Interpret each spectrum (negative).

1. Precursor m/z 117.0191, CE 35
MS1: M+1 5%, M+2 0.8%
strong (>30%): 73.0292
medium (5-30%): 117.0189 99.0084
[M-H]- of C4H6O4, probably Succinic acid, O=C(O)CCC(=O)O. (p = 0.72). It comes off at 5.3 min.
Possible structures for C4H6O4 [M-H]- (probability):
Succinic acid, O=C(O)CCC(=O)O: 0.72
something else: 0.28
Peak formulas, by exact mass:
m/z 73.0292 C3H5O2- (loss of CO2)
m/z 99.0084 C4H3O3- (loss of H2O)
m/z 117.0189 C4H5O4- (precursor)

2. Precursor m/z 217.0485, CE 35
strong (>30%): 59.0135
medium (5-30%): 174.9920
[M+Cl]- of C6H14O6; probably Mannitol, OCC(O)C(O)C(O)C(O)CO or a near isomer. Class: Organooxygen compounds. (p = 0.78) The spectrum may be mixed. It comes off at 5.4 min.
Possible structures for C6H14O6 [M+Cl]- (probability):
Mannitol, OCC(O)C(O)C(O)C(O)CO: 0.78
2-(hydroxymethyl)pentane-1,2,3,4,5-pentol, OCC(O)C(O)C(O)(CO)CO: 0.04
something else: 0.18
Peak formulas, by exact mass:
m/z 59.0135 C2H3O2-

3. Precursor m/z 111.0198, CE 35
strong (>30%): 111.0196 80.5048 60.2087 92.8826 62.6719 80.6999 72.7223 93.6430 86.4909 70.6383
Best ion formula, uncertain: C4H3N2O2-. This scan alone may not settle the call. Much of the strong signal is not assigned to this ion. The spectrum may be mixed. It comes off at 5.4 min.

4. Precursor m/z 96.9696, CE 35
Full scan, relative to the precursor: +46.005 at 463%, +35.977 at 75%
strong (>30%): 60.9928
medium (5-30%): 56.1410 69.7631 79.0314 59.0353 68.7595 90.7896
The ion is CH2ClO3-. This scan alone may not settle the call. It comes off at 5.4 min.

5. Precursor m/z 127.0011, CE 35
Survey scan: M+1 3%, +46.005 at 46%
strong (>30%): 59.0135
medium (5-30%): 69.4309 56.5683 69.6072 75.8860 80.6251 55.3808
Tentatively Glyceric acid, O=C(O)C(O)CO (C3H6O4, [M+Na-2H]-). Another ion of the same compound would help confirm this. (p = 0.64). It comes off at 5.4 min.
Peak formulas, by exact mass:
m/z 59.0135 C2H3O2- (loss of CHNaO2)

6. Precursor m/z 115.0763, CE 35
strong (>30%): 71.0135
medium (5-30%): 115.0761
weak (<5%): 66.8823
The ion is C6H11O2-. This scan alone may not settle the call. (p = 0.98) The spectrum may be mixed. It comes off at 5.4 min.
Peak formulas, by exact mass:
m/z 71.0135 C3H3O2- (loss of C3H8)
m/z 115.0761 C6H11O2- (precursor)

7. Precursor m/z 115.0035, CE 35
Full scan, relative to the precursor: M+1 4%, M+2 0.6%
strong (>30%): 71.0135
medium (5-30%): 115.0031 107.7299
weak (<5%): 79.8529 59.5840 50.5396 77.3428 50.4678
C4H3O4-; most likely C4H4O4 as [M-H]-. No structure assigned. This scan alone may not settle the call. (p = 0.85). It comes off at 5.4 min.
Possible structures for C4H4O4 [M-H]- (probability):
Fumaric acid, O=C(O)C=CC(=O)O: 0.29
2-oxooxetane-3-carboxylic acid, O=C(O)C1COC1=O: 0.05
3-hydroxy-4-oxobut-2-enoic acid, O=CC(O)=CC(=O)O: 0.03
something else: 0.63
Peak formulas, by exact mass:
m/z 71.0135 C3H3O2- (loss of CO2)
m/z 115.0031 C4H3O4- (precursor)

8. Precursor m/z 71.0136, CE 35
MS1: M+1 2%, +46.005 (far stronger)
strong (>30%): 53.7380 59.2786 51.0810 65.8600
The ion is C3H3O2-. Possibly formed in the source. Much of the strong signal is not assigned to this ion. It comes off at 5.4 min.

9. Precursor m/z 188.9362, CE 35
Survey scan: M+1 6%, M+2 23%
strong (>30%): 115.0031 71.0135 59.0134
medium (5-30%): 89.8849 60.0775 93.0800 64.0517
Unknown. It comes off at 5.4 min.

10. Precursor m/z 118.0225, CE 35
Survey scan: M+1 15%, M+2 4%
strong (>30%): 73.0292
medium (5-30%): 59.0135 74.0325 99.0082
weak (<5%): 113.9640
[M-H]- of C4H6O4, probably Succinic acid, O=C(O)CCC(=O)O. The selected precursor is its M+1 isotope peak. (p = 0.82). It comes off at 5.4 min.

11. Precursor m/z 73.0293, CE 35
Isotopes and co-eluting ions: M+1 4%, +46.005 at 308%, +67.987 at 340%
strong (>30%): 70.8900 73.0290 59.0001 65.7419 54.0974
Best ion formula, uncertain: C3H5O2-. Possibly formed in the source. Much of the strong signal is not assigned to this ion. It comes off at 5.4 min.

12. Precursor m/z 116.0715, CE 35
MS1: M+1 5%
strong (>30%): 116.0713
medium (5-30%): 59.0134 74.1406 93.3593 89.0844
C5H10NO2-; most likely C5H11NO2 as [M-H]-. No structure assigned. This scan alone may not settle the call. (p = 0.79). It comes off at 5.4 min.
Peak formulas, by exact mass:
m/z 59.0134 C2H3O2- (loss of C3H7N)
m/z 116.0713 C5H10NO2- (precursor)

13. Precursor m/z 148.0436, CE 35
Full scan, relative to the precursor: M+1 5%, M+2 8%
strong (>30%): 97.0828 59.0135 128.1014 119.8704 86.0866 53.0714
The ion is C5H10NO2S-. This scan alone may not settle the call. Much of the strong signal is not assigned to this ion. It comes off at 5.4 min.

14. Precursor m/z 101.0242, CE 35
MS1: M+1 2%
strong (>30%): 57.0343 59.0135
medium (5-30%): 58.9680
Best ion formula, uncertain: C4H5O3-. Possibly formed in the source. (p = 0.64). It comes off at 5.4 min.
Peak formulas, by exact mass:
m/z 57.0343 C3H5O- (loss of CO2)
m/z 59.0135 C2H3O2- (loss of C2H2O)

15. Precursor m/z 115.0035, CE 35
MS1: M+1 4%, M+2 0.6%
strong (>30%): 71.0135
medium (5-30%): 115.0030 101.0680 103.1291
C4H3O4-; most likely C4H4O4 as [M-H]-. No structure assigned. (p = 0.79). It comes off at 5.4 min.
Possible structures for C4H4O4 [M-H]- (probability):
Fumaric acid, O=C(O)C=CC(=O)O: 0.28
something else: 0.72
Peak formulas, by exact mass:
m/z 71.0135 C3H3O2- (loss of CO2)
m/z 115.0030 C4H3O4- (precursor)

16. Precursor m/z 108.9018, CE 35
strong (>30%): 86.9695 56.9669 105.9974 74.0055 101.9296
Likely inorganic or metal-containing ion. (p = 0.65). It comes off at 5.4 min.

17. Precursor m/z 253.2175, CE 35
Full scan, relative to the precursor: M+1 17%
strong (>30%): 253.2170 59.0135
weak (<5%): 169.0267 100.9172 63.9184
C16H29O2-; most likely C16H30O2 as [M-H]-. No structure assigned. (p = 0.73). It comes off at 5.4 min.
Possible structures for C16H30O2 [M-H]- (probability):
11Z-Tetradecenyl acetate, CCC=CCCCCCCCCCCOC(C)=O: 0.25
12-methyltridec-11-enyl acetate, CC(=O)OCCCCCCCCCCC=C(C)C: 0.03
something else: 0.72
Peak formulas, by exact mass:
m/z 59.0135 C2H3O2-
m/z 253.2170 C16H29O2- (precursor)

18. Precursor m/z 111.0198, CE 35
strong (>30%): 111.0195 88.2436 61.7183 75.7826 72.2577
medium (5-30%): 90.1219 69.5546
Best ion formula, uncertain: C4H3N2O2-. This scan alone may not settle the call. Much of the strong signal is not assigned to this ion. The spectrum may be mixed. It comes off at 5.4 min.

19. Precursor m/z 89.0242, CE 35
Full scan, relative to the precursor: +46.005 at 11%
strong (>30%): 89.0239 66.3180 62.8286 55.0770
The ion is C3H5O3-. Possibly formed in the source. It comes off at 5.4 min.

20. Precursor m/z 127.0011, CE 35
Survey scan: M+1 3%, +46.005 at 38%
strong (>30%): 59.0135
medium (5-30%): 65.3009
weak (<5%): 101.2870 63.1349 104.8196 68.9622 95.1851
Tentatively Glyceric acid, O=C(O)C(O)CO (C3H6O4, [M+Na-2H]-). Another ion of the same compound would help confirm this. (p = 0.61). It comes off at 5.5 min.
Peak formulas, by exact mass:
m/z 59.0135 C2H3O2- (loss of CHNaO2)

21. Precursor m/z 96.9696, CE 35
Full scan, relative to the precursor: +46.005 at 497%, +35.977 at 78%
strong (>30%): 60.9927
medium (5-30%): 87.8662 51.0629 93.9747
Best ion formula, uncertain: CH2ClO3-. This scan alone may not settle the call. (p = 0.88). It comes off at 5.5 min.
Possible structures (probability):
Carbonic acid, O=C(O)O as [M+Cl]-: 0.20
chloromethanetriol, OC(O)(O)Cl as [M-H]-: 0.09
something else: 0.71
Peak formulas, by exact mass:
m/z 60.9927 CHO3- (loss of HCl)

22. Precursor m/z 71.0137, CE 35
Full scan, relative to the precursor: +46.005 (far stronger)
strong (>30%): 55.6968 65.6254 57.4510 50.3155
The ion is C3H3O2-. Another ion of the same compound would help confirm this. Much of the strong signal is not assigned to this ion. It comes off at 5.5 min.

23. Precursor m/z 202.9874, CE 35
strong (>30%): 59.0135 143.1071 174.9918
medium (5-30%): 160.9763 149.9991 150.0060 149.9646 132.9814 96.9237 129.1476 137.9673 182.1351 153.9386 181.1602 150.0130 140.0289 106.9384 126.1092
Mass differences fit CO to 174.9918, C2H2O to 160.9763. It comes off at 5.5 min.

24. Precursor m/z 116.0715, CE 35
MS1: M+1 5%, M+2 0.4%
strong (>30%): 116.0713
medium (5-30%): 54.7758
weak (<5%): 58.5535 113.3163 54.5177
The ion is C5H10NO2-. This scan alone may not settle the call. It comes off at 5.5 min.

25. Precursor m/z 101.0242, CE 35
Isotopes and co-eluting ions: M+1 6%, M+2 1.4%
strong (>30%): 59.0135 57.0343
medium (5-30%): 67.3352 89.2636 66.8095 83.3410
The ion is C4H5O3-. Possibly formed in the source. (p = 0.96). It comes off at 5.5 min.
Peak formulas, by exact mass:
m/z 57.0343 C3H5O- (loss of CO2)
m/z 59.0135 C2H3O2- (loss of C2H2O)

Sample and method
Species: Vibrio cholerae
Acquired on: Thermo Fusion Orbitrap
Study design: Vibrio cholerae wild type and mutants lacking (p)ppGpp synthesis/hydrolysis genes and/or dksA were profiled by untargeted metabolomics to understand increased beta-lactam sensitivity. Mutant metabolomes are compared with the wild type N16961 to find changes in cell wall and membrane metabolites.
Run details: method: hilic neg; material: bacterial cells; strain: N16961 background; sample source: Bacterial origin; factor: mutanat
Dataset: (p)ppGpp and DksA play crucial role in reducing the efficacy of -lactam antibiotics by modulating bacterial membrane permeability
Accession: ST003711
